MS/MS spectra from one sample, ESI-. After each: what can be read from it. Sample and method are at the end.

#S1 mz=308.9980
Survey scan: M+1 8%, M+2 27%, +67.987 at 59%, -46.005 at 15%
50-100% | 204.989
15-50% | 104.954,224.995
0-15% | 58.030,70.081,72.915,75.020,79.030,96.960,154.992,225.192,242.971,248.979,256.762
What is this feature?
No confident formula. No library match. tR 566 s. CE 35.

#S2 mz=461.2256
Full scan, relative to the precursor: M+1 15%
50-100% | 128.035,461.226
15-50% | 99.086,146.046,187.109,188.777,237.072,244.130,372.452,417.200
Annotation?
No confident formula. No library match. tR 279 s. CE 35.

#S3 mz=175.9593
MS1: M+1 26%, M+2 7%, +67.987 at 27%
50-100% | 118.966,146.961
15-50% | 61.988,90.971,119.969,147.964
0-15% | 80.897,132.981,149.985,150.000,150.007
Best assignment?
Likely inorganic or metal-containing ion. tR 717 s. CE 35.

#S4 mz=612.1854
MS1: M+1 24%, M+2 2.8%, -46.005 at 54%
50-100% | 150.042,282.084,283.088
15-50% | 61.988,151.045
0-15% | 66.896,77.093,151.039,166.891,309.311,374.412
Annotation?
No confident formula. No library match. tR 240 s. CE 35.

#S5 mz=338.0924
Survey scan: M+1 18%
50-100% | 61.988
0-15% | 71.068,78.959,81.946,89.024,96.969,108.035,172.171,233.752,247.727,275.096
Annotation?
Formula candidates: C12H22NO6P2- 0.40. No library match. tR 266 s. CE 35.

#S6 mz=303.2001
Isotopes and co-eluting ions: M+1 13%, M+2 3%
50-100% | 79.957,303.199 [C16H31O3S- (precursor)]
15-50% | 80.965 [HO3S-]
0-15% | 56.074,89.087,111.981,119.988,149.982,149.991,271.956
Which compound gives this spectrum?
Best ion formula, uncertain: C16H31O3S-. tR 700 s. CE 35.

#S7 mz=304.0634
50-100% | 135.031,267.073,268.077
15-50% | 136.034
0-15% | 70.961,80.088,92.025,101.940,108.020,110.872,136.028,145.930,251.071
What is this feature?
No confident formula. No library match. The spectrum may be mixed. tR 234 s. CE 35.

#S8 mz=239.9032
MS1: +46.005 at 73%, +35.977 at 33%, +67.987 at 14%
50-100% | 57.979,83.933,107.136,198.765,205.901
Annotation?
Likely inorganic or metal-containing ion. tR 252 s. CE 35.

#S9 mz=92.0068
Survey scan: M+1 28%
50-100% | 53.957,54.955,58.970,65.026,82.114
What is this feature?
Likely inorganic or metal-containing ion. tR 532 s. CE 35.

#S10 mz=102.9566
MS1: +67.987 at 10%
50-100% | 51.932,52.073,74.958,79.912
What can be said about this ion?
Likely inorganic or metal-containing ion. tR 303 s. CE 35.

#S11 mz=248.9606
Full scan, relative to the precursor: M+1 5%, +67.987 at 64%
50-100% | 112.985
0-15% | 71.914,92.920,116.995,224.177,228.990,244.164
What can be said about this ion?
Likely inorganic or metal-containing ion. tR 540 s. CE 35.

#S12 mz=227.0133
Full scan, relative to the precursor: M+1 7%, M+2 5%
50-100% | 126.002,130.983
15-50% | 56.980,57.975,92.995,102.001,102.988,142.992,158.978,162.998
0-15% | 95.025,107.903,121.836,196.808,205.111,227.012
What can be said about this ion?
Precursor loses CH2O2 + H2O to 162.998. No confident formula. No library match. tR 387 s. CE 35.

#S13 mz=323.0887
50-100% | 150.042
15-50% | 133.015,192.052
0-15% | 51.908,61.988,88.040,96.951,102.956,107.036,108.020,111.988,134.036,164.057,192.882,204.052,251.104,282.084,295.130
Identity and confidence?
No confident formula. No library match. tR 309 s. CE 35.

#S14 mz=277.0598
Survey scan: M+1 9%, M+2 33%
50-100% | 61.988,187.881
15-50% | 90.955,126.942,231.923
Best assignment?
Likely inorganic or metal-containing ion. tR 275 s. CE 35.

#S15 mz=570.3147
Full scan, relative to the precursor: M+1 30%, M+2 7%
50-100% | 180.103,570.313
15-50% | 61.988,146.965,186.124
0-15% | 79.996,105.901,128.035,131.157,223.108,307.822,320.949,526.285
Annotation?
No confident formula. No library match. tR 456 s. CE 35.

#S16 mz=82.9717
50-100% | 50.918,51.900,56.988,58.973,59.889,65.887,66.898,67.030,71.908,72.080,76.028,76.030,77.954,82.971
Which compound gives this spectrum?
Likely inorganic or metal-containing ion. tR 453 s. CE 35.

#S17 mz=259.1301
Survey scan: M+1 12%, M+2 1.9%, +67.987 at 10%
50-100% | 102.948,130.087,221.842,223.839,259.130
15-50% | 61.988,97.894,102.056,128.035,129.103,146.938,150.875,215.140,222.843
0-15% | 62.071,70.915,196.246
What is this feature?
Ion formula C11H19N2O5-; adduct and structure open. Much of the strong signal is not assigned to this ion. tR 227 s. CE 35.

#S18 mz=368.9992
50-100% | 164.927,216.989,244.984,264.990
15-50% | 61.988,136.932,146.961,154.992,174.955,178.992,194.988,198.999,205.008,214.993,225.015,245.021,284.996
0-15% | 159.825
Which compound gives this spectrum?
No confident formula. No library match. The spectrum may be mixed. tR 534 s. CE 35.

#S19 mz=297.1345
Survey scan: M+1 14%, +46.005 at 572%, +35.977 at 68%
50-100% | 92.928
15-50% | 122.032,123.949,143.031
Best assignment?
Ion formula C15H21O6-; adduct and structure open. A better scan would help confirm this. Much of the strong signal is not assigned to this ion. tR 490 s. CE 35.

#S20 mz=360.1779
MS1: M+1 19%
50-100% | 128.035 [C5H6NO3-],187.109 [C8H15N2O3-]
15-50% | 146.045 [C5H8NO4-],169.098 [C8H13N2O2-],212.785,263.994,312.297
Annotation?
Best ion formula, uncertain: C15H26N3O7-. tR 278 s. CE 35.
Chance of each structure for C15H27N3O7 [M-H]-: Leu-Thr-Glu, CC(C)CC(N)C(=O)NC(C(=O)NC(CCC(=O)O)C(=O)O)C(C)O: 17% | Thr-Leu-Glu, CC(C)CC(NC(=O)C(N)C(C)O)C(=O)NC(CCC(=O)O)C(=O)O: 5% | Ile-Thr-Glu, CCC(C)C(N)C(=O)NC(C(=O)NC(CCC(=O)O)C(=O)O)C(C)O: 4% | Thr-Ile-Glu, CCC(C)C(NC(=O)C(N)C(C)O)C(=O)NC(CCC(=O)O)C(=O)O: 4% | none of these: 70%

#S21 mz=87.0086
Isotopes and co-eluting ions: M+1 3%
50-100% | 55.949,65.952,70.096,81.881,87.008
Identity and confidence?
Likely inorganic or metal-containing ion. tR 364 s. CE 35.

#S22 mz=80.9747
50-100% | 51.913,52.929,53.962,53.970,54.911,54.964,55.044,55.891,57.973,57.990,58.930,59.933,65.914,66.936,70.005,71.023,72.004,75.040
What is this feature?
Likely inorganic or metal-containing ion. tR 289 s. CE 35.

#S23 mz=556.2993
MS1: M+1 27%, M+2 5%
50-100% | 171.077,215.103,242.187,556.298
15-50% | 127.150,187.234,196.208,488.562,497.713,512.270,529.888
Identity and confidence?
No confident formula. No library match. tR 407 s. CE 35.

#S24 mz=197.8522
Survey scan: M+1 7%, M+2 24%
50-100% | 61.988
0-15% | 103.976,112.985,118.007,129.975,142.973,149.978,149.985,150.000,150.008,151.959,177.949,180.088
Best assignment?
Likely inorganic or metal-containing ion. tR 723 s. CE 35.

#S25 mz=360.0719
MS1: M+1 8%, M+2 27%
50-100% | 150.042,324.095 [C12H14N5O6-]
15-50% | 55.043,64.097,85.923,117.851,139.121,192.052,351.786
What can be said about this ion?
C12H15ClN5O6-; most likely C12H15N5O6 as [M+Cl]-. No structure assigned. This ion alone may not settle the call. tR 311 s. CE 35.

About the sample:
Source: Vibrio cholerae
Mass spectrometer: Thermo Fusion Orbitrap
Study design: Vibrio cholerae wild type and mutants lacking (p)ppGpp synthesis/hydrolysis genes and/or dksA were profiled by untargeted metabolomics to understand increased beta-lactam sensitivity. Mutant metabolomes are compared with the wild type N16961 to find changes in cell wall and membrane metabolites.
Material: bacterial cells
Strain: N16961 background
Method: rp neg
Sample: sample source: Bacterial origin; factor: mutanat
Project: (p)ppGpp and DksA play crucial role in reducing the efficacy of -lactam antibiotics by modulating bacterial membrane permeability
